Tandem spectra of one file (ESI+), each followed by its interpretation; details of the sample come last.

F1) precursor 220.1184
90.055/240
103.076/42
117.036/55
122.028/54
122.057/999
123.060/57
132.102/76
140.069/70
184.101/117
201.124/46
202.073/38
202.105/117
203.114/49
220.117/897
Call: Likely pantothenic acid, CC(C)(CO)C(O)C(=O)NCCC(=O)O (C9H17NO5, [M+H]+). Confidence 0.87. Retention 34 s.
Possible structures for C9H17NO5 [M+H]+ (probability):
pantothenic acid, CC(C)(CO)C(O)C(=O)NCCC(=O)O (0.87)
something else (0.13)
Fragment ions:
220.117 C9H18NO5+ precursor
202.105 C9H16NO4+ (loss of H2O)
140.069 C7H10NO2+ (loss of C2H8O3)
132.102 C6H14NO2+ (loss of C3H4O3)
103.076 C5H11O2+ (loss of C4H7NO3)
90.055 C3H8NO2+ (loss of C6H10O3)

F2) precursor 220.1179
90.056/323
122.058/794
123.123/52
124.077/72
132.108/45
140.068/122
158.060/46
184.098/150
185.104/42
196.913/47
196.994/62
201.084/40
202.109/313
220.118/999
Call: Tentatively pantothenic acid, CC(C)(CO)C(O)C(=O)NCCC(=O)O (C9H17NO5, [M+H]+). This scan alone may not settle the call. Confidence 0.54. Retention 35 s.
Possible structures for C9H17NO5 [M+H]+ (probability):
pantothenic acid, CC(C)(CO)C(O)C(=O)NCCC(=O)O (0.54)
something else (0.46)
Fragment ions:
220.118 C9H18NO5+ precursor
202.109 C9H16NO4+ (loss of H2O)
184.098 C9H14NO3+ (loss of 2 H2O)
124.077 C7H10NO+ (loss of C2H8O4)
90.056 C3H8NO2+ (loss of C6H10O3)

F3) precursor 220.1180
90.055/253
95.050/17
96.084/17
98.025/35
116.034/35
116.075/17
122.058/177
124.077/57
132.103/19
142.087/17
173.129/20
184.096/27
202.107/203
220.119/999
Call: Likely pantothenic acid, CC(C)(CO)C(O)C(=O)NCCC(=O)O (C9H17NO5, [M+H]+). Confidence 0.85. Retention 35 s.
Possible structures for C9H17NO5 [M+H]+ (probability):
pantothenic acid, CC(C)(CO)C(O)C(=O)NCCC(=O)O (0.85)
something else (0.15)
Fragment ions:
220.119 C9H18NO5+ precursor
202.107 C9H16NO4+ (loss of H2O)
184.096 C9H14NO3+ (loss of 2 H2O)
142.087 C7H12NO2+ (loss of C2H6O3)
132.103 C6H14NO2+ (loss of C3H4O3)
124.077 C7H10NO+ (loss of C2H8O4)
122.058 C7H8NO+ (loss of C2H10O4)
116.034 C4H6NO3+ (loss of C5H12O2)
98.025 C4H4NO2+ (loss of C5H14O3)
95.050 C6H7O+ (loss of C3H11NO4)
90.055 C3H8NO2+ (loss of C6H10O3)

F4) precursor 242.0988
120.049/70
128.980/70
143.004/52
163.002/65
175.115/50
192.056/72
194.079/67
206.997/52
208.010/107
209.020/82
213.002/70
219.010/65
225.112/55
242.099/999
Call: Composition C9H17NNaO5+; not identified further. This ion alone may not settle the call. Retention 36 s.

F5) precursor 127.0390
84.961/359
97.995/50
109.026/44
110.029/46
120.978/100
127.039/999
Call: Tentative composition C6H7O3+. This scan alone may not settle the call. Retention 36 s.

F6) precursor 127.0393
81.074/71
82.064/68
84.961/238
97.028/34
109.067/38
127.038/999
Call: Tentative composition C6H7O3+. This scan alone may not settle the call. Retention 36 s.

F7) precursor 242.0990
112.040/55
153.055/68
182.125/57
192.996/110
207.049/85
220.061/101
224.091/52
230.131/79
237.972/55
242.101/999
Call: Composition C9H17NNaO5+; not identified further. This ion alone may not settle the call. Retention 37 s.

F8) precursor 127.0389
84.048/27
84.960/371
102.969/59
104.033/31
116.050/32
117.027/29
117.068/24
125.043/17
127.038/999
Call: Tentative composition C6H7O3+. This scan alone may not settle the call. Retention 40 s.

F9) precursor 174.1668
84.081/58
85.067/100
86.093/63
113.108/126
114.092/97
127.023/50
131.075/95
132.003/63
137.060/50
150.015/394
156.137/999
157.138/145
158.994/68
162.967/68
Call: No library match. Formula: undetermined. Retention 43 s.

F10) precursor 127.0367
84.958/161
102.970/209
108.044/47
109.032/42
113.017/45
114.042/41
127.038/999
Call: Reads as inorganic or metal-containing ion. Confidence 0.80. Retention 44 s.

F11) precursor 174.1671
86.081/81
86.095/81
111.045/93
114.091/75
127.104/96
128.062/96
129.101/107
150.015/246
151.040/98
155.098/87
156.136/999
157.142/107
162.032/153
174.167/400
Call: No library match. Formula: undetermined. Losses from the precursor: NH3 to 157.142. Retention 45 s.

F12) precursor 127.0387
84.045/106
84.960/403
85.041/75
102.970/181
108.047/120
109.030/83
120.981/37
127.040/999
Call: Reads as inorganic or metal-containing ion. Confidence 0.80. Retention 45 s.

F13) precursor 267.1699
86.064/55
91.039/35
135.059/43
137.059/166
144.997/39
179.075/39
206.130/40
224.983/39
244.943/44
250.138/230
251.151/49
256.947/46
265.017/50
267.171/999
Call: Tentative composition C14H23N2O3+. This scan alone may not settle the call. Retention 58 s.

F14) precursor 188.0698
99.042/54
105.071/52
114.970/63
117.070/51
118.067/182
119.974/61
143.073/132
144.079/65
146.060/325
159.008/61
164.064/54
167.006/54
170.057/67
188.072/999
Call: Composition C11H10NO2+; not identified further. Retention 60 s.

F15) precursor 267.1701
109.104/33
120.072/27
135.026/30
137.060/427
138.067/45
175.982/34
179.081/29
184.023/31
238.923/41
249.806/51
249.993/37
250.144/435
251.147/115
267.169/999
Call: C14H23N2O3+; most likely C14H22N2O3 as [M+H]+. No structure assigned. This scan alone may not settle the call. Confidence 0.79. Retention 62 s.
Possible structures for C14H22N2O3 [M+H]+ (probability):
COc1cc(CCC(=O)NCCCCN)ccc1O (0.13)
something else (0.87)
Fragment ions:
267.169 C14H23N2O3+ precursor
250.144 C14H20NO3+ (loss of NH3)
179.081 C9H11N2O2+ (loss of C5H12O)
137.060 C8H9O2+ (loss of C6H14N2O)

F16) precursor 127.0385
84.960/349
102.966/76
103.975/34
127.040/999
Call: Tentative composition C6H7O3+. This scan alone may not settle the call. Retention 82 s.

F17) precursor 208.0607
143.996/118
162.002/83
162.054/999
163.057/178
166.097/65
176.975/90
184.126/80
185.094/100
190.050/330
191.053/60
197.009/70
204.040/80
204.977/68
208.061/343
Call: C10H10NO4+; most likely C10H9NO4 as [M+H]+. No structure assigned. This scan alone may not settle the call. Confidence 0.90. Retention 95 s.
Possible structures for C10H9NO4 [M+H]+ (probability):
2-(6-hydroxy-2-oxo-1,3-dihydroindol-3-yl)acetic acid, O=C(O)CC1C(=O)Nc2cc(O)ccc21 (0.14)
2-(5-hydroxy-2-oxo-1,3-dihydroindol-3-yl)acetic acid, O=C(O)CC1C(=O)Nc2ccc(O)cc21 (in silico) (0.05)
something else (0.81)
Fragment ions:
208.061 C10H10NO4+ precursor
190.050 C10H8NO3+ (loss of H2O)
162.054 C9H8NO2+ (loss of CH2O2)

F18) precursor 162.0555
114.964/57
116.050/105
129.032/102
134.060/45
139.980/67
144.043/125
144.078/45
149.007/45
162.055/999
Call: Tentative composition C9H8NO2+. May be an in-source fragment. Retention 96 s.

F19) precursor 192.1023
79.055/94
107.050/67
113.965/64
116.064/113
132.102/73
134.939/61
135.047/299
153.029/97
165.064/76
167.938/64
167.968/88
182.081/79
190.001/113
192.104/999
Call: Tentative composition C11H14NO2+. This scan alone may not settle the call. Retention 125 s.

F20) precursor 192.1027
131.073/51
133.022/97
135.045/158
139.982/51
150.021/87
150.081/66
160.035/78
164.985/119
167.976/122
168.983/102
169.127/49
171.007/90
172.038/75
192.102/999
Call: Tentative composition C11H14NO2+. This scan alone may not settle the call. Retention 127 s.

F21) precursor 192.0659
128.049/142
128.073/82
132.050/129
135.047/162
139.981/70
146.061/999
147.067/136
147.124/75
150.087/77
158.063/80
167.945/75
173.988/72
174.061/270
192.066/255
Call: Tentative composition C7H14NO3S+. This scan alone may not settle the call. Retention 130 s.

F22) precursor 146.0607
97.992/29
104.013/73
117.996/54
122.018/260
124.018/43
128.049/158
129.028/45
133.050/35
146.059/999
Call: Composition C9H8NO+; not identified further. This scan alone may not settle the call. Retention 131 s.

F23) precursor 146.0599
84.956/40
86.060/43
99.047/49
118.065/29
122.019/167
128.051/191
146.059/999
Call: Composition C9H8NO+; not identified further. May be an in-source fragment. Retention 132 s.

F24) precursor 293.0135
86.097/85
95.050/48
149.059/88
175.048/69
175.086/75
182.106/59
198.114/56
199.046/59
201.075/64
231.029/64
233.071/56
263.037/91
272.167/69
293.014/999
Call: Tentative composition C9H10N4NaO2S2+. This scan alone may not settle the call. Retention 134 s.

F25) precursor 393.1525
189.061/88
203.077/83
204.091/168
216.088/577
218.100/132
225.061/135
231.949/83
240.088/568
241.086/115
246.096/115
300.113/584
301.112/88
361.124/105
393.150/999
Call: C16H21N6O6+; most likely C16H20N6O6 as [M+H]+. No structure assigned. This scan alone may not settle the call. Confidence 0.70. Retention 138 s.
Possible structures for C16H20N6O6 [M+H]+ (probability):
COC(=O)NC(C(=O)OC)C(O)Cc1c(C)nc2n(C)c3nc[nH]c3c(=O)n12 (0.28)
something else (0.72)
Fragment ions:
393.150 C16H21N6O6+ precursor
361.124 C15H17N6O5+ (loss of CH4O)
301.112 C11H17N4O6+ (loss of C5H4N2)
300.113 C14H14N5O3+ (loss of C2H7NO3)
225.061 C8H9N4O4+ (loss of C8H12N2O2)
203.077 C6H11N4O4+ (loss of C10H10N2O2)
189.061 C5H9N4O4+

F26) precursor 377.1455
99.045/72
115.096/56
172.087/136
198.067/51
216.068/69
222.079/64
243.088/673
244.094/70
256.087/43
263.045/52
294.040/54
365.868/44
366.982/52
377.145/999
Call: Tentatively Riboflavin, Cc1cc2nc3c(=O)[nH]c(=O)nc-3n(CC(O)C(O)C(O)CO)c2cc1C (C17H20N4O6, [M+H]+). Confidence 0.58. Retention 139 s.
Possible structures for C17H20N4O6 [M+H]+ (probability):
Riboflavin, Cc1cc2nc3c(=O)[nH]c(=O)nc-3n(CC(O)C(O)C(O)CO)c2cc1C (0.58)
Cc1ccc2c(nc3c(=O)[nH]c(=O)nc-3n2CC(O)C(O)C(O)CO)c1C (0.06)
something else (0.36)
Fragment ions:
377.145 C17H21N4O6+ precursor
198.067 C11H8N3O+ (loss of C6H13NO5)
172.087 C10H10N3+
99.045 C5H7O2+

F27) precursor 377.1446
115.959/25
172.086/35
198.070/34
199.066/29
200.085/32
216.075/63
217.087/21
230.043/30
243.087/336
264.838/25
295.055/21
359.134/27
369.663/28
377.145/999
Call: Tentatively Riboflavin, Cc1cc2nc3c(=O)[nH]c(=O)nc-3n(CC(O)C(O)C(O)CO)c2cc1C (C17H20N4O6, [M+H]+). Confidence 0.58. Retention 140 s.
Possible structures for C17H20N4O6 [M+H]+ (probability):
Riboflavin, Cc1cc2nc3c(=O)[nH]c(=O)nc-3n(CC(O)C(O)C(O)CO)c2cc1C (0.58)
Cc1ccc2c(nc3c(=O)[nH]c(=O)nc-3n2CC(O)C(O)C(O)CO)c1C (0.13)
Cc1ccc2nc3c(=O)[nH]c(=O)nc-3n(CC(O)C(O)C(O)CO)c2c1C (0.03)
something else (0.26)
Fragment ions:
377.145 C17H21N4O6+ precursor
359.134 C17H19N4O5+ (loss of H2O)
217.087 C13H13O3+ (loss of C4H8N4O3)
216.075 C11H10N3O2+ (loss of C6H11NO4)
198.070 C4H12N3O6+ (loss of C13H9N)
172.086 C10H10N3+

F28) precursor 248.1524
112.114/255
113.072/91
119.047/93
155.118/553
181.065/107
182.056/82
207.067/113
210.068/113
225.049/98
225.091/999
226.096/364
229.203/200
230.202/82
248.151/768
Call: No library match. Formula: undetermined. Fragments with one fitting formula: 113.072 C5H9N2O+, 112.114 C7H14N+. Retention 141 s.

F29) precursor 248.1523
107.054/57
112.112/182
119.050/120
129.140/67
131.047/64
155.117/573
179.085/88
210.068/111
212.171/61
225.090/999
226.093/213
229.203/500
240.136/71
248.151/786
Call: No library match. Formula: undetermined. Fragments with one fitting formula: 129.140 C7H17N2+, 112.112 C7H14N+. Retention 142 s.

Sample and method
Organism or sample type: Homo sapiens
Mass spectrometer: impact
Preparation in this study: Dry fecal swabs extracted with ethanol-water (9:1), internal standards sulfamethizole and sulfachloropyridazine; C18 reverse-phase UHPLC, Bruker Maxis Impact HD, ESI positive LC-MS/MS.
Time: day 6
Material: feces
Clinical group: healthy
Method: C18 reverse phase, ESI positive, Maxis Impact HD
Extract: ethanol-water (9:1)
Data set: Malawi Legume Study
